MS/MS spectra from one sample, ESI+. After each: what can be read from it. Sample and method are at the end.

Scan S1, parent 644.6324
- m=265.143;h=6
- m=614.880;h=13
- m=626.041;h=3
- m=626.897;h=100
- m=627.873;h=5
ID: Ion formula C43H82NO2+; adduct and structure open. This scan alone may not settle the call. Some main peaks are unassigned, so the spectrum may be mixed. Retention time: 65.4 min.

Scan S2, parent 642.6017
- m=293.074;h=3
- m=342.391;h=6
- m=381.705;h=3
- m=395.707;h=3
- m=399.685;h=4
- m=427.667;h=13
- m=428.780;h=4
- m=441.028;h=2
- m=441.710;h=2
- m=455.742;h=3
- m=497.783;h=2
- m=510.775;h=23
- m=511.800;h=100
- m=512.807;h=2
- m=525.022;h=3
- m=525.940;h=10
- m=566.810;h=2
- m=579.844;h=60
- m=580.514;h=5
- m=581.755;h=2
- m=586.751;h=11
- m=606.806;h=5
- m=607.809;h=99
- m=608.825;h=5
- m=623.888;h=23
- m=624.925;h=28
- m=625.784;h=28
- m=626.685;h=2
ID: Tentative composition C39H80NO5+. Some main peaks are unassigned, so the spectrum may be mixed. Retention time: 65.6 min.

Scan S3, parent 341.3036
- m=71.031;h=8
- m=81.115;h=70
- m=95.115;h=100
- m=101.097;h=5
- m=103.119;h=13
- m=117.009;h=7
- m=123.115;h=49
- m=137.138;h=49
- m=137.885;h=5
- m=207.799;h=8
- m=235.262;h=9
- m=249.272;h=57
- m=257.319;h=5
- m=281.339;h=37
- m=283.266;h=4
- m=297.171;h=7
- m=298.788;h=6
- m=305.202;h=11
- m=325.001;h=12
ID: Ion formula C21H41O3+; adduct and structure open. This scan alone may not settle the call. Some main peaks are unassigned, so the spectrum may be mixed. Retention time: 65.7 min.

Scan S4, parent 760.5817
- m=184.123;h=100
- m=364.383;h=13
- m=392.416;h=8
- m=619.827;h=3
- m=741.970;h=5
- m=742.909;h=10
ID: Tentative composition C42H83NO8P+. This scan alone may not settle the call. Retention time: 65.6 min.

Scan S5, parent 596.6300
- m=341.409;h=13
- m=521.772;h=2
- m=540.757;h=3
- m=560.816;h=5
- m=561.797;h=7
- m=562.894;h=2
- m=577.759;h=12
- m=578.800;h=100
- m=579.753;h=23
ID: Reads as inorganic or metal-containing ion. This scan alone may not settle the call. Estimated probability 0.78. Retention time: 65.5 min.

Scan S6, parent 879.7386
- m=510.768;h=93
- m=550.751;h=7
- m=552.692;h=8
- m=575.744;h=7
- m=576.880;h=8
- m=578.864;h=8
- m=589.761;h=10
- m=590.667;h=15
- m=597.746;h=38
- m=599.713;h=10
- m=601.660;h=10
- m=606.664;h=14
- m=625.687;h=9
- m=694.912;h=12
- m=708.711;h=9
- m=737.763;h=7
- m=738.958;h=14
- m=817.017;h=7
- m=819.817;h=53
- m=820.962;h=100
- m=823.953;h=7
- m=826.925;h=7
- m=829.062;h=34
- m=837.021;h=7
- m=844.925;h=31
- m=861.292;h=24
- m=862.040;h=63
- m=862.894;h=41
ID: Ion formula C52H99N2O8+; adduct and structure open. This ion alone may not settle the call. Retention time: 65.4 min.

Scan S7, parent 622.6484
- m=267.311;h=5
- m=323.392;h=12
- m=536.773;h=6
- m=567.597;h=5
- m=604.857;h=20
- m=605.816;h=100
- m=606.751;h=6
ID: Tentative composition C41H84NO2+. This scan alone may not settle the call. Retention time: 65.6 min.

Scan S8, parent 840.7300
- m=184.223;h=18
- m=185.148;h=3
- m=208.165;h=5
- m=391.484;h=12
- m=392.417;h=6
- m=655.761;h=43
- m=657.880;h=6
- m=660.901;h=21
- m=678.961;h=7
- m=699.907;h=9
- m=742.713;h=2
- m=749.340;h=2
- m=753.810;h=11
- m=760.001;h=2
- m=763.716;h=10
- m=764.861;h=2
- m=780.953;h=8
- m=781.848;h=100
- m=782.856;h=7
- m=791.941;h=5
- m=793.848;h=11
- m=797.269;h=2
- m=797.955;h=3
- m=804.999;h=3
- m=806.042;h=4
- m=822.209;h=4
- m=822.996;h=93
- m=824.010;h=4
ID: Tentative composition C50H98NO8+. This scan alone may not settle the call. Some main peaks are unassigned, so the spectrum may be mixed. Retention time: 65.6 min.

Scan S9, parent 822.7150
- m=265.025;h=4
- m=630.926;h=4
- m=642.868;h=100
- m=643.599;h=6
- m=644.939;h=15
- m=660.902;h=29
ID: Ion formula C50H96NO7+; adduct and structure open. This scan alone may not settle the call. Some main peaks are unassigned, so the spectrum may be mixed. Retention time: 65.6 min.

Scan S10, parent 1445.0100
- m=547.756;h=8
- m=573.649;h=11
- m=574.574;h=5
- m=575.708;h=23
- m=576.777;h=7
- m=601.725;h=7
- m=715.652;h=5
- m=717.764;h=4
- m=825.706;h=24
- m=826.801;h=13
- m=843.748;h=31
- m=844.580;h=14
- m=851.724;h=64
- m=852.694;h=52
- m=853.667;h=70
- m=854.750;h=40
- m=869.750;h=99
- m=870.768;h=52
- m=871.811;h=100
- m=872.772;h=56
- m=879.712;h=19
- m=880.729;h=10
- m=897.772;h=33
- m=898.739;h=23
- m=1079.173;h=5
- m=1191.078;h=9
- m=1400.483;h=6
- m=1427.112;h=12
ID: Tentative composition C79H148NO17P2+. This scan alone may not settle the call. Some main peaks are unassigned, so the spectrum may be mixed. Retention time: 65.4 min.

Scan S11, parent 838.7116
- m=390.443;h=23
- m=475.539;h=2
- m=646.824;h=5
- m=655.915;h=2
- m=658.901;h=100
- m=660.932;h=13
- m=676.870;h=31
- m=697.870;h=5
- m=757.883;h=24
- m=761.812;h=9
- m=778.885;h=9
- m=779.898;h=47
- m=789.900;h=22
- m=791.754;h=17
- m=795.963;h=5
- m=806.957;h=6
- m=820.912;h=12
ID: Ion formula C50H96NO8+; adduct and structure open. This scan alone may not settle the call. Some main peaks are unassigned, so the spectrum may be mixed. Retention time: 65.4 min.

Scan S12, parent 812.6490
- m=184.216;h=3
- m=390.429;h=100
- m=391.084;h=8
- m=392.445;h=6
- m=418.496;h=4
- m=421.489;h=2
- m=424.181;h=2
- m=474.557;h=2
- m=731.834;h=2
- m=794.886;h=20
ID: Ion formula C47H91NO7P+; adduct and structure open. This scan alone may not settle the call. Some main peaks are unassigned, so the spectrum may be mixed. Retention time: 65.3 min.

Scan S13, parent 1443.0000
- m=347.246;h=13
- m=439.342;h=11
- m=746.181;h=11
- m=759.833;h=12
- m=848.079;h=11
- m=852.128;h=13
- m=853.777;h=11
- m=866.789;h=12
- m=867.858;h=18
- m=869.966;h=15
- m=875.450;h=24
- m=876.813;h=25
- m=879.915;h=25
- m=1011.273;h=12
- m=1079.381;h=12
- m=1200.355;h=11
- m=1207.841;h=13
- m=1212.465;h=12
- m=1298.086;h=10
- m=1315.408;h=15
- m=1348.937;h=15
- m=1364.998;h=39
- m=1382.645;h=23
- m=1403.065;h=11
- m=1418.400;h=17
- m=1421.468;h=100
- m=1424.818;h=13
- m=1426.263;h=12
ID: Tentative composition C79H146NO17P2+. Some main peaks are unassigned, so the spectrum may be mixed. Retention time: 65.4 min.

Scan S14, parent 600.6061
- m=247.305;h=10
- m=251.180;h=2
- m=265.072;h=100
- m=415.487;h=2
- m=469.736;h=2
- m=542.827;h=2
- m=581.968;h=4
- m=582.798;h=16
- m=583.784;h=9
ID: Tentative composition C41H78NO+. This ion alone may not settle the call. Retention time: 65.3 min.

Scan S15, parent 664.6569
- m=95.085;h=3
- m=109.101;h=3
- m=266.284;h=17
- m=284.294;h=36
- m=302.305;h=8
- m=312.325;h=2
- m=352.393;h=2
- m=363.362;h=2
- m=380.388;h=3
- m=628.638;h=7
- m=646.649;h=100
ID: Tentatively the lipid Cer 43:1;O2 (C43H85NO3, [M+H]+). Estimated probability 0.60. Retention time: 65.7 min.
Annotated peaks: 646.649 C43H84NO2+; 628.638 C43H82NO+; 302.305 C18H40NO2+; 284.294 C18H38NO+; 266.284 C18H36N+

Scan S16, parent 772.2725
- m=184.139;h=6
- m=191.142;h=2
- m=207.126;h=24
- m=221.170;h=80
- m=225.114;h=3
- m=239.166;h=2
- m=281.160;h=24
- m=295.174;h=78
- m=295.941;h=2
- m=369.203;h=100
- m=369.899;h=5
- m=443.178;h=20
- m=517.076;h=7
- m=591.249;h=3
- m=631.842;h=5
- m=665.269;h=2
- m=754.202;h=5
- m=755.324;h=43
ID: Reads as siloxane background ion. This scan alone may not settle the call. Estimated probability 0.93. Retention time: 65.6 min.

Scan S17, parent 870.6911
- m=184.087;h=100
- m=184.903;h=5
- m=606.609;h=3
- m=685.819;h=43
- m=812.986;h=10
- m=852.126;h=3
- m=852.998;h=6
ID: Likely formula C50H96NO8P ([M+H]+, ion C50H97NO8P+). This scan alone may not settle the call. Estimated probability 0.70. Retention time: 65.5 min.

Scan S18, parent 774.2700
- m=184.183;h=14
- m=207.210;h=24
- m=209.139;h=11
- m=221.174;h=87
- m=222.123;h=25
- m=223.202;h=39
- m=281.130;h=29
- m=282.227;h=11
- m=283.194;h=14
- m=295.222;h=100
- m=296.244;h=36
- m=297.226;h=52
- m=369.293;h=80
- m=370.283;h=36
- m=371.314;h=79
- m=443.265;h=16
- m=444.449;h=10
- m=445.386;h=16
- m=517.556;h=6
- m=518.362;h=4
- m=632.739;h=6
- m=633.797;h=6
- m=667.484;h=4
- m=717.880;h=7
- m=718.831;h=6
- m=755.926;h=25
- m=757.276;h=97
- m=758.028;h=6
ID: Reads as siloxane background ion. This scan alone may not settle the call. Estimated probability 0.93. Retention time: 65.6 min.

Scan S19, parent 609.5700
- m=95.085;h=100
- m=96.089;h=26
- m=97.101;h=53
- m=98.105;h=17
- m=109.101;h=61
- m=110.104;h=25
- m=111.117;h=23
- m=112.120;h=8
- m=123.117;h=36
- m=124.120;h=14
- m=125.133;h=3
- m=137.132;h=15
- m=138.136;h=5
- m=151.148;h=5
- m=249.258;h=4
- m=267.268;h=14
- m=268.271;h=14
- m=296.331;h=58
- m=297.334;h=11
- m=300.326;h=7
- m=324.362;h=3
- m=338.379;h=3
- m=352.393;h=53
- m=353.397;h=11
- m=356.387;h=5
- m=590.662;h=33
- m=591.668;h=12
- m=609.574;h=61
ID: Tentative composition C39H75O4+. What was isolated is the M+2 isotope of that ion. Estimated probability 0.62. Retention time: 65.7 min.

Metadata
Organism or sample type: Homo sapiens
Acquired on: LTQ Orbitrap Velos
Method: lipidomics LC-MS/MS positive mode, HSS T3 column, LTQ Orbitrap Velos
Time: 0 h
Treatment: icMERS-CoV infection
Material: primary human airway epithelial cells
Project: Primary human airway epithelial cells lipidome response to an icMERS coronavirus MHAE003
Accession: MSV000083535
